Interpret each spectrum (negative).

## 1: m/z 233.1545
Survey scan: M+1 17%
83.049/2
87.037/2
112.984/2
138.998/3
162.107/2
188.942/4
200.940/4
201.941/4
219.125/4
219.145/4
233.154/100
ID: Likely inorganic or metal-containing ion. A better scan would help confirm this. RT = 27.0 min CE 21.5.

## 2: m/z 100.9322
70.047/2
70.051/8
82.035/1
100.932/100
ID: Likely inorganic or metal-containing ion. A better scan would help confirm this. RT = 27.0 min CE 21.5.

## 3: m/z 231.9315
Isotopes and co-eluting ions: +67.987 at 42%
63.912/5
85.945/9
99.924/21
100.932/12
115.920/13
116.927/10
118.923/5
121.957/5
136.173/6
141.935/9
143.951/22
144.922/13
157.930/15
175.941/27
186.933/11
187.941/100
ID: Likely inorganic or metal-containing ion. RT = 27.0 min CE 21.5.

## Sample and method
Source: Solanum lycopersicum
Mass spectrometer: Thermo Q Exactive Plus Orbitrap
Material: roots
Treatment: control (no waterlogging)
Strain: Moneymaker
Extract: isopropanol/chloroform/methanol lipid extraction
Method: C30 reversed phase, negative mode
Sample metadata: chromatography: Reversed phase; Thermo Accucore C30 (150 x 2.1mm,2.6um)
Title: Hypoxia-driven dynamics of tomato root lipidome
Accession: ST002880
